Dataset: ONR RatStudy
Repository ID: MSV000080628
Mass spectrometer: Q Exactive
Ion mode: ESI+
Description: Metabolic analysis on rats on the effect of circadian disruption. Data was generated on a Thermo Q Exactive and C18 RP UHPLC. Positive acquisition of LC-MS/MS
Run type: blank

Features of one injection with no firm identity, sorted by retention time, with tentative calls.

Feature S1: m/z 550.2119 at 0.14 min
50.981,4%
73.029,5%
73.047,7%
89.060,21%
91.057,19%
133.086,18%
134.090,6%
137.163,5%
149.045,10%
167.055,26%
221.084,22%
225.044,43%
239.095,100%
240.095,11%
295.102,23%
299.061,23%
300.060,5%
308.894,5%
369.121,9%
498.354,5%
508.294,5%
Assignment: Likely siloxane background ion. Confidence 0.95.

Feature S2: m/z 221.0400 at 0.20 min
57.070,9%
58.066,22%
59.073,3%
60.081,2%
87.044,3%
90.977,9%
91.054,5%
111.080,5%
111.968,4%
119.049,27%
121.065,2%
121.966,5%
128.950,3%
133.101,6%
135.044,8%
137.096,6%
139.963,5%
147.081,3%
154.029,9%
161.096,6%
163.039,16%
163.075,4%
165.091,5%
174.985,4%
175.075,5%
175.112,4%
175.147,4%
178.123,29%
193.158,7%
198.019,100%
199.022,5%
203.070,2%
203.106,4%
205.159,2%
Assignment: No confident formula. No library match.

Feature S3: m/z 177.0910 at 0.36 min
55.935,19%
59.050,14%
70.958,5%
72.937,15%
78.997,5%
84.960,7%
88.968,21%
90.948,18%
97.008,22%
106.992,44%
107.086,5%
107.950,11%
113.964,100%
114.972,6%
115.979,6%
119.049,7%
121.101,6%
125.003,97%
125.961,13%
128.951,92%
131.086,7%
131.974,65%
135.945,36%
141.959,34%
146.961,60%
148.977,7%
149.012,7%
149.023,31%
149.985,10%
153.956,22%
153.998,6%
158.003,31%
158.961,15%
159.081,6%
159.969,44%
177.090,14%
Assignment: Best ion formula, uncertain: C11H13O2+. Some main peaks are unassigned, so the spectrum may be mixed.

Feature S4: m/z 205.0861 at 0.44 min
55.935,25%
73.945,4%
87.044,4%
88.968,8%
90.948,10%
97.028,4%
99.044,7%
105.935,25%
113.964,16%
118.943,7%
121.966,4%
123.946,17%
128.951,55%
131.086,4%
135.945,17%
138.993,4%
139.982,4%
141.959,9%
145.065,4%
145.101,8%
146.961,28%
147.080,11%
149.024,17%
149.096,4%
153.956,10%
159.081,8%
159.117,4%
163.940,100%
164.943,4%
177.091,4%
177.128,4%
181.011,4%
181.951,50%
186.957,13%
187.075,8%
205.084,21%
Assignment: Best ion formula, uncertain: C12H13O3+. Some main peaks are unassigned, so the spectrum may be mixed.

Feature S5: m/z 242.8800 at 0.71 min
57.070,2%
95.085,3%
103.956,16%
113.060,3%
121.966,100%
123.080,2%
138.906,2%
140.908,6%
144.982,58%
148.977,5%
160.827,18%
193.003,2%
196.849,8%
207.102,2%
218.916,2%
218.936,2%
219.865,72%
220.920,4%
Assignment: Likely inorganic or metal-containing ion. Confidence 0.80.

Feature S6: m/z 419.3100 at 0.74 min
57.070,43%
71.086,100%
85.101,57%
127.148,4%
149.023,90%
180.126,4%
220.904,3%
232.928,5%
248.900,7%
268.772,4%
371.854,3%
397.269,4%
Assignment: By mass alone: 85.101 C6H13+, 71.086 C5H11+, 57.070 C4H9+. No confident formula. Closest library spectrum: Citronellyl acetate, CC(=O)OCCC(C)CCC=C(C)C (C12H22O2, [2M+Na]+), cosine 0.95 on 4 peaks; too weak to name it.

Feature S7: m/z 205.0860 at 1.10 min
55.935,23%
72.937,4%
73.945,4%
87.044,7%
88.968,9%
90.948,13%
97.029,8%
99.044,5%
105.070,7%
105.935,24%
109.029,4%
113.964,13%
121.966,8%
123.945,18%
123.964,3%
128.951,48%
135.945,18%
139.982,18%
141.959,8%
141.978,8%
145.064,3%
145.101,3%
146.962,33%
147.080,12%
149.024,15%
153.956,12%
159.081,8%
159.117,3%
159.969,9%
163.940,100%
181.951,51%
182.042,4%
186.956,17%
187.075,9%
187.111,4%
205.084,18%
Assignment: Best ion formula, uncertain: C12H13O3+. Some main peaks are unassigned, so the spectrum may be mixed.

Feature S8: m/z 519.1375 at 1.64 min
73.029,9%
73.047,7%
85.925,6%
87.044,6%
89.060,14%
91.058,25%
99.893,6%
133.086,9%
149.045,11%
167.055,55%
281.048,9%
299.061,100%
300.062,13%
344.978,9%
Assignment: Likely siloxane background ion. Confidence 0.95.

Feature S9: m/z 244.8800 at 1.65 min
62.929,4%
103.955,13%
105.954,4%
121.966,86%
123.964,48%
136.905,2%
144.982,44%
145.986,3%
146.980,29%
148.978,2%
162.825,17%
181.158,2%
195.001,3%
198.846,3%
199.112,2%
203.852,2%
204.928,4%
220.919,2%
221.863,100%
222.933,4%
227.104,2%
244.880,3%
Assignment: Likely inorganic or metal-containing ion. Confidence 0.80.

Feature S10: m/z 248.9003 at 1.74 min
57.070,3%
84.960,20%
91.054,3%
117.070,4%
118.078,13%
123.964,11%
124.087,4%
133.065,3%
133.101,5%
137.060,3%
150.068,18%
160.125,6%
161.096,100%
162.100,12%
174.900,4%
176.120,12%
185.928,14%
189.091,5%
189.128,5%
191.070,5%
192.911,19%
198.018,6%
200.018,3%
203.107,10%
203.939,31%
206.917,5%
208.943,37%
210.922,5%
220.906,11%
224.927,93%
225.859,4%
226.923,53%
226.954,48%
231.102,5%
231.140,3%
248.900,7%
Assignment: Likely inorganic or metal-containing ion. Confidence 0.80.

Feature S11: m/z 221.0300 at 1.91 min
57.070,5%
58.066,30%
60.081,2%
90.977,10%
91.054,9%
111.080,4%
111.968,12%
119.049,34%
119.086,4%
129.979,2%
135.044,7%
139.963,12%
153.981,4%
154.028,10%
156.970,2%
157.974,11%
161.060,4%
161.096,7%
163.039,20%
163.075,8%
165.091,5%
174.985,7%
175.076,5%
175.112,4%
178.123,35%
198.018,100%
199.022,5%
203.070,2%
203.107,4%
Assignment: No confident formula. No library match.

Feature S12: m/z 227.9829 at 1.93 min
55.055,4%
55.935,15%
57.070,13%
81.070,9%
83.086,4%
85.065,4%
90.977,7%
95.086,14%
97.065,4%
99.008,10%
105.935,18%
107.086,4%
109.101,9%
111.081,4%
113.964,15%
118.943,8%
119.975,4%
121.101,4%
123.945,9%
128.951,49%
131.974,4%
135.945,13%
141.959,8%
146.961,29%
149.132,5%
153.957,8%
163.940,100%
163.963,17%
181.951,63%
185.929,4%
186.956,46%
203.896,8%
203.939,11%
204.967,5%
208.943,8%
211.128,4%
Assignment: Likely inorganic or metal-containing ion. Confidence 0.80.

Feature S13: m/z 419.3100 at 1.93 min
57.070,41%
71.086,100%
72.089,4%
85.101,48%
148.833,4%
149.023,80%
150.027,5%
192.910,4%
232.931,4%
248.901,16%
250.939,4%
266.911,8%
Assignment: By mass alone: 85.101 C6H13+, 71.086 C5H11+, 57.070 C4H9+. No confident formula. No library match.

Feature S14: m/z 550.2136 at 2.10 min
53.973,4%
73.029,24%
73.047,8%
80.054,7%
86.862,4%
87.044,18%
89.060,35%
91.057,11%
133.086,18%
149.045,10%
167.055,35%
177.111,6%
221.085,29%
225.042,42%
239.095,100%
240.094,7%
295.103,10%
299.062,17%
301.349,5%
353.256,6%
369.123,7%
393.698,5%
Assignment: Likely siloxane background ion. Confidence 0.95.

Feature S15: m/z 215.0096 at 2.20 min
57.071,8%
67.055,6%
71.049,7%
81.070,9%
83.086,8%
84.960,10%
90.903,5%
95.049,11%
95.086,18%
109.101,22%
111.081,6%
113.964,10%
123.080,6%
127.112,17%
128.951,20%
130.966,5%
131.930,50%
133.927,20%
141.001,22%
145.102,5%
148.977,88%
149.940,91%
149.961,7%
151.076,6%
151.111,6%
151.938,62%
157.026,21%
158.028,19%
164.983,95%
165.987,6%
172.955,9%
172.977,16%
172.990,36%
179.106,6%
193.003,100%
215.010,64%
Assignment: By mass alone: 67.055 C5H7+. No confident formula. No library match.
